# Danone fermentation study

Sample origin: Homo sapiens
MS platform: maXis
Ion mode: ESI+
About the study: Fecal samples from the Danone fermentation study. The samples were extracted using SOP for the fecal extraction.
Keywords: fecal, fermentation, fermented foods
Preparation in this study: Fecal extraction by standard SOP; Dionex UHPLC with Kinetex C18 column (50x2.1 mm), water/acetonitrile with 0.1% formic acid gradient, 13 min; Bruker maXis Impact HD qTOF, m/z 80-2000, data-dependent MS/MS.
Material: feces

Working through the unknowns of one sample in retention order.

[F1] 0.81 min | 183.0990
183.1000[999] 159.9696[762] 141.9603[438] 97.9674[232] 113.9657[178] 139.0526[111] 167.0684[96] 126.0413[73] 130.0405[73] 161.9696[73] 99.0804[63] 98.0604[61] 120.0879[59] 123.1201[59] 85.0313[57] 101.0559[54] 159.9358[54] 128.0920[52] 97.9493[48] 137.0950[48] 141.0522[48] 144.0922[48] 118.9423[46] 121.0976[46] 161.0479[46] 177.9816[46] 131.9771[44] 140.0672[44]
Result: Likely inorganic or metal-containing ion. A better scan would help confirm this. (p = 0.78)

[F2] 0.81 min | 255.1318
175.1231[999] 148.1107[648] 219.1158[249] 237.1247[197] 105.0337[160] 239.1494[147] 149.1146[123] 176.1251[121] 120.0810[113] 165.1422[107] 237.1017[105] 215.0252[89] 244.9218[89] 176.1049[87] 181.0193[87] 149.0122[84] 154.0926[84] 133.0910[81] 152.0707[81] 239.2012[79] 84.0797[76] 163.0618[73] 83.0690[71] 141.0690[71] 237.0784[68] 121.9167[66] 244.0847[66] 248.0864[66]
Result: Ion formula probably C10H20N2NaO4+. This spectrum alone may not be enough to confirm it. Some main peaks are unassigned, so the spectrum may be mixed.

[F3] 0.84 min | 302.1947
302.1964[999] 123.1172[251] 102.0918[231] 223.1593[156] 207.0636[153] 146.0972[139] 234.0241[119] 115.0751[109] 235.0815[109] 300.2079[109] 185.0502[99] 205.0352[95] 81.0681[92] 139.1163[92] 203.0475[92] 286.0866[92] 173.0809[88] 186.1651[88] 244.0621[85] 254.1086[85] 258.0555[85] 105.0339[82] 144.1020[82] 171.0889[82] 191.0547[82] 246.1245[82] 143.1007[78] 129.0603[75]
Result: Ion formula probably C15H28NO5+. A better scan would help confirm this.

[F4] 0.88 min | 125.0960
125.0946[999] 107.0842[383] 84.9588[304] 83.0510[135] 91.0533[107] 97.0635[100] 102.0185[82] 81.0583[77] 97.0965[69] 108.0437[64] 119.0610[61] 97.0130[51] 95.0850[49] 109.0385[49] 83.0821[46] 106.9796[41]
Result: The ion is C8H13O+. A better scan would help confirm this.

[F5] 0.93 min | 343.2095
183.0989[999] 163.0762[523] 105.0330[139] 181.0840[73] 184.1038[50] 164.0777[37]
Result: The ion is C16H32NaO6+. A better scan would help confirm this. (p = 0.97).
Peak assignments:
- m/z 105.0330 C7H5O+
- m/z 181.0840 C8H14NaO3+
- m/z 183.0989 C8H16NaO3+

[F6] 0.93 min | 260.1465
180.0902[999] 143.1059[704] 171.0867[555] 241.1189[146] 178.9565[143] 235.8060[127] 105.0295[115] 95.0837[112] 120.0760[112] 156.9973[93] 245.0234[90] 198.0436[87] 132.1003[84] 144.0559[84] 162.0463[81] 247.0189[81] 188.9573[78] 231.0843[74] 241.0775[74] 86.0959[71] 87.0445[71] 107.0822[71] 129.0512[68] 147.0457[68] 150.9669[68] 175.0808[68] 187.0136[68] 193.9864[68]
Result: By mass alone: 171.0867 C6H11N4O2+, 86.0959 C5H12N+. No confident formula. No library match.

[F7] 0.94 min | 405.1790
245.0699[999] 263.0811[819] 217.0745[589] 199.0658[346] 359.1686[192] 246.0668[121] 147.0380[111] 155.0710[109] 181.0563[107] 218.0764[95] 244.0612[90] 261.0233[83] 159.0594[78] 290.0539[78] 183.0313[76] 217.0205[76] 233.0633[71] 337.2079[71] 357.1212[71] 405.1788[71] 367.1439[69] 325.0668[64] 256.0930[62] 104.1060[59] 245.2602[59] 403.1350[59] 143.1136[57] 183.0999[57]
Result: Ion formula probably C24H25N2O4+. A better scan would help confirm this. (p = 0.63).
Peak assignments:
- m/z 104.1060 C5H14NO+
- m/z 155.0710 C8H11O3+
- m/z 244.0612 C13H10NO4+
- m/z 245.0699 C16H9N2O+
- m/z 246.0668 C17H10O2+•
- m/z 263.0811 C16H11N2O2+
- m/z 357.1212 C22H17N2O3+
- m/z 405.1788 precursor

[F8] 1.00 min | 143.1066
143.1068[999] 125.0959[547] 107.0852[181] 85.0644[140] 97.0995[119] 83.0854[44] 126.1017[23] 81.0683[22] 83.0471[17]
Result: Ion C8H15O2+, likely [M+H]+ of C8H14O2; structure open. (p = 0.79).
Peak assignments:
- m/z 83.0854 C6H11+
- m/z 85.0644 C5H9O+
- m/z 107.0852 C8H11+
- m/z 125.0959 C8H13O+
- m/z 143.1068 precursor

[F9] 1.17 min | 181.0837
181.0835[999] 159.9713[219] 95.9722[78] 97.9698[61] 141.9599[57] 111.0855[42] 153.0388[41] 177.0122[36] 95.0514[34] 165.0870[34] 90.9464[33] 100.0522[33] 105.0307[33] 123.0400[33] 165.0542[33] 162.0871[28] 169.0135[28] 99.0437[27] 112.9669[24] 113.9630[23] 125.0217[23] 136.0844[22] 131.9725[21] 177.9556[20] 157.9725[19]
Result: Likely inorganic or metal-containing ion. A better scan would help confirm this. (p = 0.78)

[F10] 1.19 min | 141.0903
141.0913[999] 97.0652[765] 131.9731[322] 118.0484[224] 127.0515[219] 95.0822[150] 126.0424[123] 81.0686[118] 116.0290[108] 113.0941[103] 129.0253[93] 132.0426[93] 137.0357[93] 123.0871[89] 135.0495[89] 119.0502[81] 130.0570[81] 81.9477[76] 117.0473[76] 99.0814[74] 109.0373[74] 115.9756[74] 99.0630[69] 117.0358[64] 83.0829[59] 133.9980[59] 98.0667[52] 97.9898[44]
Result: The ion is C8H13O2+. A better scan would help confirm this.

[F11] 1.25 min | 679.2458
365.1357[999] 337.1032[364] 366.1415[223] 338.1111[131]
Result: Ion formula probably C35H35N8O5S+. A better scan would help confirm this. (p = 0.73).
Candidates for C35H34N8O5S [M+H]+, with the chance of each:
- [C-]#[N+]C(=Cc1cc2c(s1)-c1ccc(N(C)CCOC(=O)NCc3ccc(COc4nc(N)nc5nc[nH]c45)cc3)cc1C2(C)C)C(=O)OC, p=0.20
- COC(=O)C(C#N)=Cc1cc2c(s1)-c1ccc(N(C)CCOC(=O)NCc3ccc(COc4nc(N)nc5nc[nH]c45)cc3)cc1C2(C)C, p=0.09
- not listed, p=0.71

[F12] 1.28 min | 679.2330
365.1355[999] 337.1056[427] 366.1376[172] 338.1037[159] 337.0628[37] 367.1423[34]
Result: Tentative formulas, best first: C35H39N2O10S+ 0.14. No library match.

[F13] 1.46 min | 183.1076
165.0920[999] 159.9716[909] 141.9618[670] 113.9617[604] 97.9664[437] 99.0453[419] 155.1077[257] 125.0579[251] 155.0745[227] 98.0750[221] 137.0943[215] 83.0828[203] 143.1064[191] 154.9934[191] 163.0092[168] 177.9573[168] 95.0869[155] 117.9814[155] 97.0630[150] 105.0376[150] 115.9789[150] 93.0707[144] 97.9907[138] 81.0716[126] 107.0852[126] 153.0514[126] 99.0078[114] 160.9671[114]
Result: By mass alone: 107.0852 C8H11+. No confident formula. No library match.

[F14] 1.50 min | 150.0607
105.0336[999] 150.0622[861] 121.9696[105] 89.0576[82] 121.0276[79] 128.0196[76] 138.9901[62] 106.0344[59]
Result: Ion formula probably C7H10NaO2+. The selected precursor is its M+1 isotope peak.

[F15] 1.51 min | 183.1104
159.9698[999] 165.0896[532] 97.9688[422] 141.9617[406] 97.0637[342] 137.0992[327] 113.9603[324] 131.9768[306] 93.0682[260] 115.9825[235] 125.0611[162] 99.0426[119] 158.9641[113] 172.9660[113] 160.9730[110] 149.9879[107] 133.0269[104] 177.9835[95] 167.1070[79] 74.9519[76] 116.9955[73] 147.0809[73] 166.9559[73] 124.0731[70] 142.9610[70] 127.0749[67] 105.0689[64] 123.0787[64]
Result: No confident formula. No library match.

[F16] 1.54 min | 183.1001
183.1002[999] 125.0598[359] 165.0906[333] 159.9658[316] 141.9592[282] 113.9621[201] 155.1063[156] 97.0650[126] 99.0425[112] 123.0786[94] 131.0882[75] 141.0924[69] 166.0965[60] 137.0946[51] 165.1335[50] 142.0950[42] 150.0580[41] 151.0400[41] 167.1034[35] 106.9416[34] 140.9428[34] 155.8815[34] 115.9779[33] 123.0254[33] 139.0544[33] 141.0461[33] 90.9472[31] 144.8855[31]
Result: Precursor loses CH2O2 to 137.0946, C2H4O2 to 123.0786. By mass alone: 155.1063 C9H15O2+, 125.0598 C7H9O2+, 97.0650 C6H9O+. No confident formula. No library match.

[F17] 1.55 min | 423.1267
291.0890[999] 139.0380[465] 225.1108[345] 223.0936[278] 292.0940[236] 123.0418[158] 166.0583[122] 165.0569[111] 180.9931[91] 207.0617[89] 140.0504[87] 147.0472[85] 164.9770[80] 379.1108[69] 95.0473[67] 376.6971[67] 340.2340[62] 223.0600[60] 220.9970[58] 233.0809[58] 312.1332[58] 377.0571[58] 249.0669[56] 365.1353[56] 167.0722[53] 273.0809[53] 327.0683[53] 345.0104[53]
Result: The ion is C20H23O10+. A better scan would help confirm this.

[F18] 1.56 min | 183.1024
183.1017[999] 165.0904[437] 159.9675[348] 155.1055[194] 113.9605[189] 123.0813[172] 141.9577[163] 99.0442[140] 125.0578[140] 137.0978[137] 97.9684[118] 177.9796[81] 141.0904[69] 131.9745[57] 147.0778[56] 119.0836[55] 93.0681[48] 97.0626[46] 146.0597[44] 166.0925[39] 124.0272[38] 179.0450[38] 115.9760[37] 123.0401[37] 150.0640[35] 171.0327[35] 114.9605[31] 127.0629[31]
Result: Ion formula probably C10H15O3+. A better scan would help confirm this.

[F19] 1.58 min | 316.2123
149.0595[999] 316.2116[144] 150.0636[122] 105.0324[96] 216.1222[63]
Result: The ion is C16H30NO5+. A better scan would help confirm this. (p = 0.94).
Peak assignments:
- m/z 105.0324 C7H5O+
- m/z 149.0595 C9H9O2+
- m/z 216.1222 C10H18NO4+
- m/z 316.2116 precursor
